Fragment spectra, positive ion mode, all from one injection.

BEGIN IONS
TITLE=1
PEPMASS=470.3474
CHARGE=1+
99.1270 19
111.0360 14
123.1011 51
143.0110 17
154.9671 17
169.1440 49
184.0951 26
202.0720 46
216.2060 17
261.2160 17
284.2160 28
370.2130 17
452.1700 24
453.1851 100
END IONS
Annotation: Unknown. RT 9.8 min.

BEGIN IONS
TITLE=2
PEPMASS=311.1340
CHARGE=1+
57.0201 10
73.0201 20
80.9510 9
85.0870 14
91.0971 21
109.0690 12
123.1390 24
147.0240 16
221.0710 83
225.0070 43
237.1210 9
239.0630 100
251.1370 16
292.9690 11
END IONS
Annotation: Likely siloxane background ion. This scan alone may not settle the call. RT 9.7 min.

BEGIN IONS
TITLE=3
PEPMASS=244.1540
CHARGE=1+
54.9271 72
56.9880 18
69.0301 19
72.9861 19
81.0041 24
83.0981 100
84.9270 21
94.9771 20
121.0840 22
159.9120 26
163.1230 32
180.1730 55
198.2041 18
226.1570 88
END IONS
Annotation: Tentative composition C12H22NO4+. This scan alone may not settle the call. Some main peaks are unassigned, so the spectrum may be mixed. RT 9.9 min.

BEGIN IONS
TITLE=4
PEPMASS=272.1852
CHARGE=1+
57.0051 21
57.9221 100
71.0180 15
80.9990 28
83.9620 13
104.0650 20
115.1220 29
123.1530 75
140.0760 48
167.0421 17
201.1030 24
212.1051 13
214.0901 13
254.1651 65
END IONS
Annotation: Unknown. RT 9.7 min.

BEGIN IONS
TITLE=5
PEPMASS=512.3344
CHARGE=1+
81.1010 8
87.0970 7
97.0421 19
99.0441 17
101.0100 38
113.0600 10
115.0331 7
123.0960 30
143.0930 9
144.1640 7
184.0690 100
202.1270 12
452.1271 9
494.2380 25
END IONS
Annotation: Tentative composition C24H51NO8P+. RT 9.8 min.

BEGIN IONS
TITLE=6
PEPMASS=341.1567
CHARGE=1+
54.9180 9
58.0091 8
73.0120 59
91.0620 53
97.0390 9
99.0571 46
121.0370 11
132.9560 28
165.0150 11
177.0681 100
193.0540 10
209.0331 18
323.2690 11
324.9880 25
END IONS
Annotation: Unassigned. RT 9.8 min.

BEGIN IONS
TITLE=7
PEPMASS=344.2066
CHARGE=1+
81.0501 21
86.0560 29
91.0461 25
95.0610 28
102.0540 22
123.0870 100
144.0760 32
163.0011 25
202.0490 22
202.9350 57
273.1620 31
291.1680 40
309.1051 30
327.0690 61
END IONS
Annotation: Not annotated. RT 9.9 min.

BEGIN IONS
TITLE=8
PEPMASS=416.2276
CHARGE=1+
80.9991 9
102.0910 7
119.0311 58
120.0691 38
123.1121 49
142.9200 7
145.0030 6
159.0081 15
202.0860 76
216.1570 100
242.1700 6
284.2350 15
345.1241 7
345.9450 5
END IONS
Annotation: Tentative composition C20H34NO8+. This scan alone may not settle the call. Some main peaks are unassigned, so the spectrum may be mixed. RT 9.7 min.

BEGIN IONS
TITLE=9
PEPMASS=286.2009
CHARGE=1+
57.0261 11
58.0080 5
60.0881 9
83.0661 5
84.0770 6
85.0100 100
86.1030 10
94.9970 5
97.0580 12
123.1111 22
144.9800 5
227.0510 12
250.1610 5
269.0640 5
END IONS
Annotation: Composition C15H28NO4+; not identified further. This scan alone may not settle the call. Some main peaks are unassigned, so the spectrum may be mixed. RT 9.7 min.

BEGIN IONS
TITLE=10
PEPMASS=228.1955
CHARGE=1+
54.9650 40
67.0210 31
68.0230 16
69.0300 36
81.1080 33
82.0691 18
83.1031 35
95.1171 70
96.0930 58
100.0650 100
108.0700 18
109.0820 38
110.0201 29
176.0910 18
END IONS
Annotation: Tentative composition C13H26NO2+. Some main peaks are unassigned, so the spectrum may be mixed. RT 9.7 min.

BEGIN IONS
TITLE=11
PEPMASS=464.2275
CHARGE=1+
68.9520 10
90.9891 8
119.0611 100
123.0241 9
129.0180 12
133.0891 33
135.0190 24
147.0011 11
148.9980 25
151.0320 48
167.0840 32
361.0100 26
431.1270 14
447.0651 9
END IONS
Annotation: Composition C24H34NO8+; not identified further. This scan alone may not settle the call. Some main peaks are unassigned, so the spectrum may be mixed. RT 9.7 min.

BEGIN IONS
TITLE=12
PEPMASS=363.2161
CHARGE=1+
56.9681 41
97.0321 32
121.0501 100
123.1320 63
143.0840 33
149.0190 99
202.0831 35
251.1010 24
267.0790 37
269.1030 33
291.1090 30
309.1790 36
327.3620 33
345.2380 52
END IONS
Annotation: Tentative composition C21H31O5+. RT 9.7 min.

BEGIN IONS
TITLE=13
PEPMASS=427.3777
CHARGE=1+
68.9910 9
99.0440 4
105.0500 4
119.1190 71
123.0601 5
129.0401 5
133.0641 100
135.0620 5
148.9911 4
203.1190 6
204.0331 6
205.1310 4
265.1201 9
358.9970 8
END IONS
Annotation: Likely formula C26H50O4 ([M+H]+, ion C26H51O4+). This scan alone may not settle the call. RT 9.7 min.
Chance of each structure for C26H50O4 [M+H]+: bis (2ethylhexyl) sebacate, CCCCC(CC)COC(=O)CCCCCCCCC(=O)OCC(CC)CCCC: 0.17; Dioctyl sebacate, CCCCCCCCOC(=O)CCCCCCCCC(=O)OCCCCCCCC: 0.10; bis(6-methylheptyl) decanedioate, CC(C)CCCCCOC(=O)CCCCCCCCC(=O)OCCCCCC(C)C: 0.03; not listed: 0.70
Annotated peaks: 133.0641 = C9H9O+; 99.0440 = C5H7O2+

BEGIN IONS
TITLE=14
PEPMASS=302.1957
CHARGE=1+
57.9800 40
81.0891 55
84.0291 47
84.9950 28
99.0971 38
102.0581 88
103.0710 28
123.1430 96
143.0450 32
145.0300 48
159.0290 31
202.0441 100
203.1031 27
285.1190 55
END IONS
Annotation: Tentative composition C15H28NO5+. This scan alone may not settle the call. Some main peaks are unassigned, so the spectrum may be mixed. RT 9.7 min.

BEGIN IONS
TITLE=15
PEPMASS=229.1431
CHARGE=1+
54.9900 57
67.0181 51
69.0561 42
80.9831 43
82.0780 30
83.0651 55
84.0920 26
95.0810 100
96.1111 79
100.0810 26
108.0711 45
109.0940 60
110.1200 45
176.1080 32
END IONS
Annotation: Composition C12H21O4+; not identified further. This scan alone may not settle the call. Some main peaks are unassigned, so the spectrum may be mixed. RT 9.8 min.

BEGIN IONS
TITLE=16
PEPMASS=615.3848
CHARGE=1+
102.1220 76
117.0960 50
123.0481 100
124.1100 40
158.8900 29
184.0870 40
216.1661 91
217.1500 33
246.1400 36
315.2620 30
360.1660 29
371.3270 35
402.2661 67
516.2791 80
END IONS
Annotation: Unknown. RT 9.7 min.

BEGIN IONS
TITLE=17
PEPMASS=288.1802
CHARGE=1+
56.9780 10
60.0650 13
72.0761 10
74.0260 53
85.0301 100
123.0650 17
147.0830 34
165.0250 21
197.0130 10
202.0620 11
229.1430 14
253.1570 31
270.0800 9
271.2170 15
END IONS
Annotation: Composition C14H26NO5+; not identified further. This scan alone may not settle the call. Some main peaks are unassigned, so the spectrum may be mixed. RT 9.7 min.

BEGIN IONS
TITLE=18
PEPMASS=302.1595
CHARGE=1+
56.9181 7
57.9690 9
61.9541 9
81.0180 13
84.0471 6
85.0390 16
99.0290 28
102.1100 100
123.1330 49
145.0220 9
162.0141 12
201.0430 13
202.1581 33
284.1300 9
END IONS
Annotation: Tentative composition C14H24NO6+. This scan alone may not settle the call. Some main peaks are unassigned, so the spectrum may be mixed. RT 9.7 min.

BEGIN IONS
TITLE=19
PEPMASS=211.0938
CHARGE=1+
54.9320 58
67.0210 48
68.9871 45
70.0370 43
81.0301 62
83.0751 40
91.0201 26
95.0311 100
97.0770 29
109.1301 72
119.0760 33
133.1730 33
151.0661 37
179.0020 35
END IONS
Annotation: Composition C9H16NaO4+; not identified further. This scan alone may not settle the call. Some main peaks are unassigned, so the spectrum may be mixed. RT 9.7 min.

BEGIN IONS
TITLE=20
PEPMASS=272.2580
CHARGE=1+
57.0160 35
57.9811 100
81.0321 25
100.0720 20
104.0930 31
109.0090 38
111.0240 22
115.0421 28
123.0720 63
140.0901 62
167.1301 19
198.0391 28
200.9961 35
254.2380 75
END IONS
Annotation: Tentative composition C16H34NO2+. Some main peaks are unassigned, so the spectrum may be mixed. RT 9.9 min.

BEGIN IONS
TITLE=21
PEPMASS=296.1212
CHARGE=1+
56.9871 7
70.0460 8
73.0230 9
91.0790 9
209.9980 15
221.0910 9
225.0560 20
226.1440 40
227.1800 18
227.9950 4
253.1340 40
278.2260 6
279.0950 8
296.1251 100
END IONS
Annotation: Not annotated. RT 9.7 min.

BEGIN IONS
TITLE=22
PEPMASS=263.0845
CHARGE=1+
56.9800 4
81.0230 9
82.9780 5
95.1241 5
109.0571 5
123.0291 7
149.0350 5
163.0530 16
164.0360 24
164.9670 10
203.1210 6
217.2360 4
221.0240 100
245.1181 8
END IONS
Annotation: Tentative composition C13H15N2O2S+. This scan alone may not settle the call. Some main peaks are unassigned, so the spectrum may be mixed. RT 9.8 min.

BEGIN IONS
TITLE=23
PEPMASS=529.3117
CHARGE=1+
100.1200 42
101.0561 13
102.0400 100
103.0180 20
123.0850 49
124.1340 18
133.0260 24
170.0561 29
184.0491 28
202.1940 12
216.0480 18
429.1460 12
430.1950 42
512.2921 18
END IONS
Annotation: No confident match or formula. RT 9.7 min.

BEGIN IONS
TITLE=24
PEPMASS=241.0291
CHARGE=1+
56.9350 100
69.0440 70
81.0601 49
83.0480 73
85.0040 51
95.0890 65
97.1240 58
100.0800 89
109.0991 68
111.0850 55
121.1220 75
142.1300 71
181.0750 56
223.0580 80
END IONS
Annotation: Unassigned. RT 9.7 min.

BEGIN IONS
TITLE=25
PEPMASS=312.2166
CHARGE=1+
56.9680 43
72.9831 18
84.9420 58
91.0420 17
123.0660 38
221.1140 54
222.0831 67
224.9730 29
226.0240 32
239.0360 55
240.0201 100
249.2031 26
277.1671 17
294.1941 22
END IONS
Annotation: Tentative composition C17H30NO4+. This scan alone may not settle the call. Some main peaks are unassigned, so the spectrum may be mixed. RT 9.8 min.

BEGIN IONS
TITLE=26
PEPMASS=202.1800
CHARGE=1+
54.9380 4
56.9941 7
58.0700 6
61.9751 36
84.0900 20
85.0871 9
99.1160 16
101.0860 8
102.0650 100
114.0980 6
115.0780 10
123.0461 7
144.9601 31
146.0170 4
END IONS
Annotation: Tentative composition C11H24NO2+. Some main peaks are unassigned, so the spectrum may be mixed. RT 9.7 min.

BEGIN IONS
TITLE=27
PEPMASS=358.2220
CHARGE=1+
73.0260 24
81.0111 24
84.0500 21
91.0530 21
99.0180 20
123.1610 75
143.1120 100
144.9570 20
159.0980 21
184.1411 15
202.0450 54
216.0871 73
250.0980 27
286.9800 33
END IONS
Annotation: Not annotated. RT 9.9 min.

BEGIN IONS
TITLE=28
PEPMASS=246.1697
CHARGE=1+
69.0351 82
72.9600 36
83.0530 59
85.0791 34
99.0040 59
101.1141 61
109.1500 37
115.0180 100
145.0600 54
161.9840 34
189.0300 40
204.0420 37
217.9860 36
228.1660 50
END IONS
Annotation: Tentative composition C12H24NO4+. This scan alone may not settle the call. RT 9.7 min.

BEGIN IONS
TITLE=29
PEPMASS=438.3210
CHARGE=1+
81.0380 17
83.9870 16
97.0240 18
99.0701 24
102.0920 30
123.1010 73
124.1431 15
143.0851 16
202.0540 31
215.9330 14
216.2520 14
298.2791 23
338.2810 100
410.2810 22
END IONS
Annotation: Tentative composition C25H44NO5+. RT 9.7 min.

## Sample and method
Species: Homo sapiens
Acquired on: Orbitrap Eclipse
Sample: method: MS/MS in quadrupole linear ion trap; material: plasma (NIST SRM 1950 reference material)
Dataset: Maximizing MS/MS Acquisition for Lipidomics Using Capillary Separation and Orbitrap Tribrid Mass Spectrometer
Keywords: lipidomics, nanoLC, tribrid instrument
MassIVE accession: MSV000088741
